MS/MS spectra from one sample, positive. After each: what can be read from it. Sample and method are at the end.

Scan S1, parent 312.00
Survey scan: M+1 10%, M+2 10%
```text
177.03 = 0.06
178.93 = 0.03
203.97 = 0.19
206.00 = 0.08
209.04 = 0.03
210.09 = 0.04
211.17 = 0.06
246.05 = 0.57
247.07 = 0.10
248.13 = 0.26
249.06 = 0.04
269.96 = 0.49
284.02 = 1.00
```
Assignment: Likely inorganic or metal-containing ion. This scan alone may not settle the call. It comes off at 3344 s. CE 35.

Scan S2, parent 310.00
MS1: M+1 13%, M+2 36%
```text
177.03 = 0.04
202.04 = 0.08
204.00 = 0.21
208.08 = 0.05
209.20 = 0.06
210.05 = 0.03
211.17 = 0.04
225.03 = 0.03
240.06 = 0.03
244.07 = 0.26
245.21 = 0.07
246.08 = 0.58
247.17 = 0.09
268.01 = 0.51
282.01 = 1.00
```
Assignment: Likely inorganic or metal-containing ion. This scan alone may not settle the call. It comes off at 3346 s. CE 35.

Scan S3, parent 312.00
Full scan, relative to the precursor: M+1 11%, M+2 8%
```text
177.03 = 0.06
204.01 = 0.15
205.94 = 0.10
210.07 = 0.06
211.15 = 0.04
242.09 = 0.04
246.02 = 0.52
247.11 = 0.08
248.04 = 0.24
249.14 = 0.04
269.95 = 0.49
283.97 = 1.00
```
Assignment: Likely inorganic or metal-containing ion. This scan alone may not settle the call. It comes off at 3346 s. CE 35.

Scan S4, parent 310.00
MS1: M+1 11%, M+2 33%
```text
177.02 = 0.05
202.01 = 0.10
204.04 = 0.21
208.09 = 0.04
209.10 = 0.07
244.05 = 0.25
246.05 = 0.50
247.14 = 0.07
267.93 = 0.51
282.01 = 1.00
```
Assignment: Likely inorganic or metal-containing ion. This scan alone may not settle the call. It comes off at 3347 s. CE 35.

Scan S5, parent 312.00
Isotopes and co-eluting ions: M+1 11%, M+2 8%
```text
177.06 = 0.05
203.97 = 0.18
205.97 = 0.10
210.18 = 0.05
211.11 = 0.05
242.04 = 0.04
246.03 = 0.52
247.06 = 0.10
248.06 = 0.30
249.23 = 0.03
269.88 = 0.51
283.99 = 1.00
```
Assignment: Likely inorganic or metal-containing ion. This scan alone may not settle the call. It comes off at 3347 s. CE 35.

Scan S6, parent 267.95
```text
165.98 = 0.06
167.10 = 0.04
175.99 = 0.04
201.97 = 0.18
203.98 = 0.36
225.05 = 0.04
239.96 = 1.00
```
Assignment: Likely inorganic or metal-containing ion. It comes off at 3348 s. CE 35.

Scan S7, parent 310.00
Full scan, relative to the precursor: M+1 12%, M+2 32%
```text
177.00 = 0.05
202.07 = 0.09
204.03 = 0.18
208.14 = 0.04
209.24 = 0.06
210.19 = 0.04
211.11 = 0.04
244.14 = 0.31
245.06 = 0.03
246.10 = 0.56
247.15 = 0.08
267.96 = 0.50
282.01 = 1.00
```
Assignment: Likely inorganic or metal-containing ion. This scan alone may not settle the call. It comes off at 3349 s. CE 35.

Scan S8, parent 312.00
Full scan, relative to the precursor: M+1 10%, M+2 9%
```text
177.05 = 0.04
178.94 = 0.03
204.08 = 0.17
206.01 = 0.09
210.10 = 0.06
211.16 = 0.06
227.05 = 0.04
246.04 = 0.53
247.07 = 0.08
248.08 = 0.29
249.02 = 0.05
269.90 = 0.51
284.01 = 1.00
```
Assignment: Likely inorganic or metal-containing ion. This scan alone may not settle the call. It comes off at 3349 s. CE 35.

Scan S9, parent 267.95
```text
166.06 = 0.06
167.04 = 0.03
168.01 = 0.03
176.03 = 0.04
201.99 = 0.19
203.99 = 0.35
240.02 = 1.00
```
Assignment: Likely inorganic or metal-containing ion. This scan alone may not settle the call. It comes off at 3349 s. CE 35.

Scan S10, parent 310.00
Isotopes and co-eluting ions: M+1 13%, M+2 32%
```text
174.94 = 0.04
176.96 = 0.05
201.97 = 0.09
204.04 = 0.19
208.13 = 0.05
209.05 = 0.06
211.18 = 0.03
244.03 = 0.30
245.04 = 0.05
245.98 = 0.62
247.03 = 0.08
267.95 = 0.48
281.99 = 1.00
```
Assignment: Likely inorganic or metal-containing ion. This scan alone may not settle the call. It comes off at 3350 s. CE 35.

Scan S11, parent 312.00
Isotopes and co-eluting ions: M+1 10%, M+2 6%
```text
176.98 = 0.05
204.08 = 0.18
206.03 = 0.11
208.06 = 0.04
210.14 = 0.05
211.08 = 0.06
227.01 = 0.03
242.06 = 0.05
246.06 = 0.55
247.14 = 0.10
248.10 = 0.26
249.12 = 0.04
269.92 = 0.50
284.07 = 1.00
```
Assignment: Likely metal adduct ion. This scan alone may not settle the call. It comes off at 3351 s. CE 35.

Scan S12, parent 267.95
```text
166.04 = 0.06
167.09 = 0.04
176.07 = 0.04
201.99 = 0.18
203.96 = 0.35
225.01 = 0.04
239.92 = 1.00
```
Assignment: Likely inorganic or metal-containing ion. This scan alone may not settle the call. It comes off at 3351 s. CE 35.

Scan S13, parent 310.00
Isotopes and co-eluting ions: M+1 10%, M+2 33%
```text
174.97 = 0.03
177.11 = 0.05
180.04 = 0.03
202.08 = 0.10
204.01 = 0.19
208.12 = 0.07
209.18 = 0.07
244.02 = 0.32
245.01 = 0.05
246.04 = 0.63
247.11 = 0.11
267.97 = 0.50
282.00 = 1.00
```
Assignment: Likely inorganic or metal-containing ion. This scan alone may not settle the call. It comes off at 3352 s. CE 35.

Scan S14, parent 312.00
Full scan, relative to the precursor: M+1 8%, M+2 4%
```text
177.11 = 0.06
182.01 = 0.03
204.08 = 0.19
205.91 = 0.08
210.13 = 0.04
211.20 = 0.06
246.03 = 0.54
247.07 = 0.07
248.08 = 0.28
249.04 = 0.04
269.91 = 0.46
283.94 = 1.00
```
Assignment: Likely metal adduct ion. This scan alone may not settle the call. It comes off at 3352 s. CE 35.

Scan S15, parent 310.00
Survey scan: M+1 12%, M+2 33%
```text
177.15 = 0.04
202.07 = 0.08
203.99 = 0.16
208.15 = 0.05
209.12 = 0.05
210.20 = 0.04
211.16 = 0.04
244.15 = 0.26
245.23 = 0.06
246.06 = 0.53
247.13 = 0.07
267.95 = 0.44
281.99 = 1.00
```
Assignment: Likely inorganic or metal-containing ion. This scan alone may not settle the call. It comes off at 3353 s. CE 35.

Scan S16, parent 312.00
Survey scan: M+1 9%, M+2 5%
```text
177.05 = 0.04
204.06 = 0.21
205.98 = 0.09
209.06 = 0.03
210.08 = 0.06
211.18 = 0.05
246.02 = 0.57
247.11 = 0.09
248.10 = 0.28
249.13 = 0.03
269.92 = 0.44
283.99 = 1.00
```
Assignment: Likely metal adduct ion. This scan alone may not settle the call. It comes off at 3354 s. CE 35.

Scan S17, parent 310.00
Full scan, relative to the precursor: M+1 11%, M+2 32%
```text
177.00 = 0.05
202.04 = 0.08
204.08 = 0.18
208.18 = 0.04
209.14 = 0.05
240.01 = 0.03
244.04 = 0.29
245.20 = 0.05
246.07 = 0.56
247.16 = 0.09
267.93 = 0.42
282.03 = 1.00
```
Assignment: Likely inorganic or metal-containing ion. This scan alone may not settle the call. It comes off at 3355 s. CE 35.

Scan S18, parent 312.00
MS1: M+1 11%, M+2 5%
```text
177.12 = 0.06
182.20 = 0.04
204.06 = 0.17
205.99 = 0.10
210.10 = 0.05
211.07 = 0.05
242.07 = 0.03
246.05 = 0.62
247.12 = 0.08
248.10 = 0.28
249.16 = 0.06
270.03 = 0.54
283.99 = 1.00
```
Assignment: Likely inorganic or metal-containing ion. This scan alone may not settle the call. It comes off at 3355 s. CE 35.

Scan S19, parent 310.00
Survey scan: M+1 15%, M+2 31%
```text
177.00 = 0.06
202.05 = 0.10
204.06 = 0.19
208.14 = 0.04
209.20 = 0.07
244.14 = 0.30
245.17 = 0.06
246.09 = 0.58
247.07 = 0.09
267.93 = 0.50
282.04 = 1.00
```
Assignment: Likely inorganic or metal-containing ion. This scan alone may not settle the call. It comes off at 3356 s. CE 35.

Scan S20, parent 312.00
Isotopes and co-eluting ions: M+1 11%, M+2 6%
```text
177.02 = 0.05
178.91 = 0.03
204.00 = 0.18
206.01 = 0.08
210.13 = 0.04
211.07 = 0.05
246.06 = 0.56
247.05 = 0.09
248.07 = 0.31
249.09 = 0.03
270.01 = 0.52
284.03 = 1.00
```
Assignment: Likely inorganic or metal-containing ion. This scan alone may not settle the call. It comes off at 3357 s. CE 35.

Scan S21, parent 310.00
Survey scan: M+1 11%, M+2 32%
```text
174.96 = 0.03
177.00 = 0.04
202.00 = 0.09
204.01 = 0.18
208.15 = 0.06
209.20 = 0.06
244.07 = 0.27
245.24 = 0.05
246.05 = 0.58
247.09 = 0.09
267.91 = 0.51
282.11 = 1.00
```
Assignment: Likely inorganic or metal-containing ion. This scan alone may not settle the call. It comes off at 3358 s. CE 35.

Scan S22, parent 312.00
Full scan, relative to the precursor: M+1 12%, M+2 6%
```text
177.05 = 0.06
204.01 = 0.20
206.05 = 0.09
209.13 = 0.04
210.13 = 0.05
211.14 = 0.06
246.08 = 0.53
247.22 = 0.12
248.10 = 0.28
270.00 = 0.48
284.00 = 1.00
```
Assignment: Likely inorganic or metal-containing ion. This scan alone may not settle the call. It comes off at 3358 s. CE 35.

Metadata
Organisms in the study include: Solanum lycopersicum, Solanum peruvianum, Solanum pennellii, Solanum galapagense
Mass spectrometer: LTQ-FT (Thermo Fisher Scientific)
Run details: tissue: fruit; cultivar: LA0372; organism: Solanum peruvianum
Project: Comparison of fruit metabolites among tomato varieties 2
